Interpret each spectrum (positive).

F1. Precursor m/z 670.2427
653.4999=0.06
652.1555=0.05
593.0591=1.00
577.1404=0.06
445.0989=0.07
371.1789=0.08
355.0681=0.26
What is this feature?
Likely siloxane background ion. This scan alone may not settle the call. RT 15.3 min.

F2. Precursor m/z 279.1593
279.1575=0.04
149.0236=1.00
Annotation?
Likely formula C16H22O4 ([M+H]+, ion C16H23O4+). Likely class: Benzene and substituted derivatives. RT 15.3 min.
Possible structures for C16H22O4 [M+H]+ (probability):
Diisobutyl phthalate, CC(C)COC(=O)c1ccccc1C(=O)OCC(C)C: 24%
Dibutyl phthalate, CCCCOC(=O)c1ccccc1C(=O)OCCCC: 6%
Octyl hydrogen phthalate, CCCCCCCCOC(=O)c1ccccc1C(=O)O: 6%
other: 64%
Assigned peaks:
279.1575 = C16H23O4+ (precursor)
149.0236 = C8H5O3+

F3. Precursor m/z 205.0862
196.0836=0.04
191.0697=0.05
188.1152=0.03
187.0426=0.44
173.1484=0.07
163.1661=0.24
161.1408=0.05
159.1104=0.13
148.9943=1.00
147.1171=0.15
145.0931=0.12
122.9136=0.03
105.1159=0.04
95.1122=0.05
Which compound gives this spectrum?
The ion is C12H13O3+. This scan alone may not settle the call. Some main peaks are unassigned, so the spectrum may be mixed. RT 15.3 min.

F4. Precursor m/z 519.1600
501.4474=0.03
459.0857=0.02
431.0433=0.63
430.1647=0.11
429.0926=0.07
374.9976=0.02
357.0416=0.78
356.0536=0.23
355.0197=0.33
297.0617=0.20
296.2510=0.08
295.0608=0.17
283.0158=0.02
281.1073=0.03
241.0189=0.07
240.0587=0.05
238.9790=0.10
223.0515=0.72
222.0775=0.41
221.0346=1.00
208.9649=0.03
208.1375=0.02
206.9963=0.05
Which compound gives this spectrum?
Likely siloxane background ion. This scan alone may not settle the call. RT 15.4 min.

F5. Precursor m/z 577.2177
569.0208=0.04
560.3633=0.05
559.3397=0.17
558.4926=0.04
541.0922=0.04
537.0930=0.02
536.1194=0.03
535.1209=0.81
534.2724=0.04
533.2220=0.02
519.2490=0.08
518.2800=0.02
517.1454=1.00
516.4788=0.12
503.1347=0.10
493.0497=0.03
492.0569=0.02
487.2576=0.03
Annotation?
Likely siloxane background ion. This scan alone may not settle the call. RT 15.4 min.

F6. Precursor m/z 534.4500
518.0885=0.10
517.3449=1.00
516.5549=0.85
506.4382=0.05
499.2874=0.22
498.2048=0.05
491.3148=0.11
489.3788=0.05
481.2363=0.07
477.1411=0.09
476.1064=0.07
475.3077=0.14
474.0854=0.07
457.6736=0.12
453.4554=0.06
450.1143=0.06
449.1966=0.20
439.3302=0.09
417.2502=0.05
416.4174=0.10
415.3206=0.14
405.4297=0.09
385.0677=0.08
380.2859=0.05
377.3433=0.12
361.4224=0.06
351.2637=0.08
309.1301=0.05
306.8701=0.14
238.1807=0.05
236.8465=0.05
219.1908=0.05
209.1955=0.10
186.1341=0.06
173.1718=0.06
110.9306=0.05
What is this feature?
Ion formula probably C33H60NO4+. This scan alone may not settle the call. Some main peaks are unassigned, so the spectrum may be mixed. RT 15.5 min.

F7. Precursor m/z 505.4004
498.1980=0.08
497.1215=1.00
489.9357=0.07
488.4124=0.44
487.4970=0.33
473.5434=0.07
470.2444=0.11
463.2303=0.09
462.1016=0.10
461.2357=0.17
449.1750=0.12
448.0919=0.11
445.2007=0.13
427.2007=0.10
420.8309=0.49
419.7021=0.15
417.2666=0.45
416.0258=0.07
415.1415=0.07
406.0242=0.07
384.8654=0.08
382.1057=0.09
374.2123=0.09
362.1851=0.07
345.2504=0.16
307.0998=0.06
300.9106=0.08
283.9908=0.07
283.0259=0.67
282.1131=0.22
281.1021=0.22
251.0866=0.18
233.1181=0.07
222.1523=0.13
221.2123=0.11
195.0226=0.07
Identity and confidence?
Ion formula probably C30H53N2O4+. This scan alone may not settle the call. Some main peaks are unassigned, so the spectrum may be mixed. RT 15.5 min.

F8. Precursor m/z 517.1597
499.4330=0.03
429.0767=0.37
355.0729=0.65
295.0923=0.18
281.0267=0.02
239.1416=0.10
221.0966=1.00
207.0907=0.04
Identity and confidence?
Likely siloxane background ion. This scan alone may not settle the call. RT 15.5 min.

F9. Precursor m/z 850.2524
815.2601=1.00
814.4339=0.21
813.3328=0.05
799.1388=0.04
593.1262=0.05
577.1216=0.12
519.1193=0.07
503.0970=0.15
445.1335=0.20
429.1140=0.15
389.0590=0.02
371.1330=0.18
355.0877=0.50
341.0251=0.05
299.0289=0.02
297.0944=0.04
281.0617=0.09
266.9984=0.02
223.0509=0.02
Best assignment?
Likely siloxane background ion. This scan alone may not settle the call. RT 15.6 min.

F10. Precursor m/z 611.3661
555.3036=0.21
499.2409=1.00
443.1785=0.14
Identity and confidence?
Ion formula probably C40H52O3P+. Likely class: Benzene and substituted derivatives. RT 15.6 min.
Possible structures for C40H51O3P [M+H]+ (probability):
CC(C)(C)c1ccc(OP(Oc2ccc(-c3ccccc3)cc2)Oc2ccc(C(C)(C)C)cc2C(C)(C)C)c(C(C)(C)C)c1 (in silico): 10%
other: 90%
Assigned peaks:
555.3036 = C36H44O3P+ (loss of C4H8)
499.2409 = C32H36O3P+
443.1785 = C28H28O3P+

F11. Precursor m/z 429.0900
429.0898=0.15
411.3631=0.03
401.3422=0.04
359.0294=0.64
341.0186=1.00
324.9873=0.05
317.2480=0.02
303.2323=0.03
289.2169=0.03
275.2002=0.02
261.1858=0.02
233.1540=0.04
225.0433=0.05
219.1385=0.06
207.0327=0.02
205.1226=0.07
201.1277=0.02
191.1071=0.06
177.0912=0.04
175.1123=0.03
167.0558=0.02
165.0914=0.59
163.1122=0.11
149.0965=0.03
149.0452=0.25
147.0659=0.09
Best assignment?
Likely siloxane background ion. RT 15.7 min.

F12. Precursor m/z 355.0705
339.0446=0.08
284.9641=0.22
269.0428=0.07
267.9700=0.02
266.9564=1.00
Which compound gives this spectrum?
Likely siloxane background ion. This scan alone may not settle the call. RT 15.8 min.

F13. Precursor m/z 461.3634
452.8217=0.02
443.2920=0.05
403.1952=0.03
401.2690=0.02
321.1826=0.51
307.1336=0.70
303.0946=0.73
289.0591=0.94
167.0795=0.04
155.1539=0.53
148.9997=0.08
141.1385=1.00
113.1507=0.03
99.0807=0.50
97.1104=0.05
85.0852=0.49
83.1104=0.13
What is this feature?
The ion is C29H49O4+. This scan alone may not settle the call. Some main peaks are unassigned, so the spectrum may be mixed. RT 15.9 min.

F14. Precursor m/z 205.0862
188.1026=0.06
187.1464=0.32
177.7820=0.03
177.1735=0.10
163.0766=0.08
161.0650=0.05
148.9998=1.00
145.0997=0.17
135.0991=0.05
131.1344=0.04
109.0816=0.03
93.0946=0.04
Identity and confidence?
The ion is C12H13O3+. This scan alone may not settle the call. Some main peaks are unassigned, so the spectrum may be mixed. RT 15.9 min.

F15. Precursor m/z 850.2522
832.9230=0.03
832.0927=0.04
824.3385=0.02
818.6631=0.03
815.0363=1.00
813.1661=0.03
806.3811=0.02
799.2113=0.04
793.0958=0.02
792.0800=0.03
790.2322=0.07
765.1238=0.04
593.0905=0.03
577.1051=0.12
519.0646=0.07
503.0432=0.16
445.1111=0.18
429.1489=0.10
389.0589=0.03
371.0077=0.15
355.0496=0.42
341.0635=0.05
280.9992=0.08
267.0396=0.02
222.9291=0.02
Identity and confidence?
Likely siloxane background ion. This scan alone may not settle the call. RT 15.9 min.

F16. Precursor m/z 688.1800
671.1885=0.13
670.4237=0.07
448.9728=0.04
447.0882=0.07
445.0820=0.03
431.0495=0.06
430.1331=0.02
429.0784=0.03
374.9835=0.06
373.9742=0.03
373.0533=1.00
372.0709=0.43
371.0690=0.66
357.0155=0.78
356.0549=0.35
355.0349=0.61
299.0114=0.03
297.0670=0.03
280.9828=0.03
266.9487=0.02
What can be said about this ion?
Likely siloxane background ion. This scan alone may not settle the call. RT 16.0 min.

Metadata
Organism or sample type: Homo sapiens
MS platform: LTQ Velos ETD
Sample: clinical group: reference population (no known metabolic disease); method: lipidomics LC-MS/MS positive mode; material: cerebrospinal fluid
Title: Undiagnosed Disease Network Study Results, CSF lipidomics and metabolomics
